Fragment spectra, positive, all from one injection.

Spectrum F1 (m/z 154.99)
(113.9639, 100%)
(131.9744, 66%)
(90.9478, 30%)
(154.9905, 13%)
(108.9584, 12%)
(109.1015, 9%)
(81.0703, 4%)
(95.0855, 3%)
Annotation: Probably not a sample metabolite as such: iron adduct ion, FeC4H7N2O+. Eluted at 10.7 min.

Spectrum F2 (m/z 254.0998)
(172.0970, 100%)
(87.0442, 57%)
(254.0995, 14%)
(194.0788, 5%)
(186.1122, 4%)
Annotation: By mass alone: 172.0970 C8H14NO3+, 87.0442 C4H7O2+. Eluted at 10.8 min.

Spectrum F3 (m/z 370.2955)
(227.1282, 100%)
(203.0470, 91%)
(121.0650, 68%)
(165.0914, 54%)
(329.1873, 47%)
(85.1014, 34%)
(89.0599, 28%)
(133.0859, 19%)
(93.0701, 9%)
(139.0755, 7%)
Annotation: By mass alone: 165.0914 C10H13O2+, 133.0859 C6H13O3+, 121.0650 C8H9O+, 93.0701 C7H9+, 89.0599 C4H9O2+, 85.1014 C6H13+. Eluted at 10.7 min.

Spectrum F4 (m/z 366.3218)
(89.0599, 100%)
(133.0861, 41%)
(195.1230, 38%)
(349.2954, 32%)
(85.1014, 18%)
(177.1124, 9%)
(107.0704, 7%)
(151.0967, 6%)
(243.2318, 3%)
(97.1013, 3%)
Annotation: By mass alone: 151.0967 C6H15O4+, 133.0861 C6H13O3+, 107.0704 C4H11O3+, 89.0599 C4H9O2+, 85.1014 C6H13+. Eluted at 10.6 min.

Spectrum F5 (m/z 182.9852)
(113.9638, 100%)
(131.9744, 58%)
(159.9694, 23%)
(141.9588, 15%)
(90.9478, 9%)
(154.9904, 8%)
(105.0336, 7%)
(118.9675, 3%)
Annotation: Reads as inorganic or metal-containing ion. Eluted at 10.8 min.

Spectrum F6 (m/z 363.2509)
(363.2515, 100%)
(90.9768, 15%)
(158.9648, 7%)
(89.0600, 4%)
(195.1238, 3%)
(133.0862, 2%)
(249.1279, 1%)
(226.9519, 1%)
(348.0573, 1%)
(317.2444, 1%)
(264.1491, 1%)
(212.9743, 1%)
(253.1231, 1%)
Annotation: By mass alone: 133.0862 C6H13O3+, 89.0600 C4H9O2+. Eluted at 10.8 min.

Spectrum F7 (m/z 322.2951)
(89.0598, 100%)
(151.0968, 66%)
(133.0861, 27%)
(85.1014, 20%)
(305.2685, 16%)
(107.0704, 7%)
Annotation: By mass alone: 151.0968 C6H15O4+, 107.0704 C4H11O3+, 89.0598 C4H9O2+, 85.1014 C6H13+. Eluted at 10.6 min.

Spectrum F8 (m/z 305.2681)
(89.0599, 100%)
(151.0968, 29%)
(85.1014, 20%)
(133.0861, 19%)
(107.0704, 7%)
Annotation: By mass alone: 151.0968 C6H15O4+, 133.0861 C6H13O3+, 107.0704 C4H11O3+, 89.0599 C4H9O2+, 85.1014 C6H13+. Eluted at 10.6 min.

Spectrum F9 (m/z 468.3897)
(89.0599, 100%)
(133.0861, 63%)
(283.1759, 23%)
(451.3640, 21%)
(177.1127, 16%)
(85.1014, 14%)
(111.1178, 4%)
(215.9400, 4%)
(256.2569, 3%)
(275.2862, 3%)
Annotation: By mass alone: 133.0861 C6H13O3+, 89.0599 C4H9O2+, 85.1014 C6H13+. Eluted at 10.9 min.

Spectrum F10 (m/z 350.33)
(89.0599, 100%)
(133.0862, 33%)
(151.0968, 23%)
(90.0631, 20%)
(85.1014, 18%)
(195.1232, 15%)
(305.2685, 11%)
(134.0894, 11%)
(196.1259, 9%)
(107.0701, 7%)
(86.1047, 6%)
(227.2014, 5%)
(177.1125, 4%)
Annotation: By mass alone: 133.0862 C6H13O3+, 107.0701 C4H11O3+, 89.0599 C4H9O2+, 85.1014 C6H13+. Eluted at 10.7 min.

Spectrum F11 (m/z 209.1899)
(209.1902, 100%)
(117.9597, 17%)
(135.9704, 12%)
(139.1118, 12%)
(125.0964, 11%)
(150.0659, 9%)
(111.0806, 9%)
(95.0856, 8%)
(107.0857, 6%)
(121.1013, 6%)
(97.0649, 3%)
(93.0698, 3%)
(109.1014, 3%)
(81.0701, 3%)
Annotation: By mass alone: 139.1118 C9H15O+, 125.0964 C8H13O+, 121.1013 C9H13+, 111.0806 C7H11O+, 109.1014 C8H13+, 107.0857 C8H11+, 97.0649 C6H9O+, 95.0856 C7H11+, 93.0698 C7H9+, 81.0701 C6H9+. Eluted at 10.8 min.

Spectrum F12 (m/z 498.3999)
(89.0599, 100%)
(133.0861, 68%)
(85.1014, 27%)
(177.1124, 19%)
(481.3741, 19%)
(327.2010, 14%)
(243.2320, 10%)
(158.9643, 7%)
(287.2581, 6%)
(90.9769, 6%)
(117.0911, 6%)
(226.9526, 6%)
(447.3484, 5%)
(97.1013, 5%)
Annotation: By mass alone: 133.0861 C6H13O3+, 117.0911 C6H13O2+, 89.0599 C4H9O2+, 85.1014 C6H13+. Eluted at 10.6 min.

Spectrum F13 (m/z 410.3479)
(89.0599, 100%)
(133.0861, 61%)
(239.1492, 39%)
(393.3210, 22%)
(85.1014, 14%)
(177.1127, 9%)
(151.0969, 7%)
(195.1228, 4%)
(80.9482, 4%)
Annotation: By mass alone: 151.0969 C6H15O4+, 133.0861 C6H13O3+, 89.0599 C4H9O2+, 85.1014 C6H13+. Eluted at 10.7 min.

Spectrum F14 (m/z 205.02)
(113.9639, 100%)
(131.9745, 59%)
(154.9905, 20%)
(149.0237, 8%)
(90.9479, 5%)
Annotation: Reads as inorganic or metal-containing ion. Eluted at 10.9 min.

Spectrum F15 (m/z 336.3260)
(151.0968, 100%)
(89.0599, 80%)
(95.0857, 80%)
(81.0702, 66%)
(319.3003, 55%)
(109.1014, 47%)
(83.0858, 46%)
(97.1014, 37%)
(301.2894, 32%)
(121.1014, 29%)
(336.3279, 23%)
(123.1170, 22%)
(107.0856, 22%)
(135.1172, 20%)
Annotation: By mass alone: 135.1172 C10H15+, 123.1170 C9H15+, 121.1014 C9H13+, 109.1014 C8H13+, 107.0856 C8H11+, 97.1014 C7H13+, 95.0857 C7H11+, 89.0599 C4H9O2+, 83.0858 C6H11+, 81.0702 C6H9+. Eluted at 10.8 min.

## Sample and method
Source given for the study: environmental samples
MS platform: Q Exactive
Study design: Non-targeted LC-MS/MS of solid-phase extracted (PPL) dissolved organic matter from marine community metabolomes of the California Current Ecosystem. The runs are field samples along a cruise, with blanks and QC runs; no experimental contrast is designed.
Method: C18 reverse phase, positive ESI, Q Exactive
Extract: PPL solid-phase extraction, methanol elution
Latitude and longitude as deposited: 34.85 N, 121.51 W
Material: seawater dissolved organic matter
Project: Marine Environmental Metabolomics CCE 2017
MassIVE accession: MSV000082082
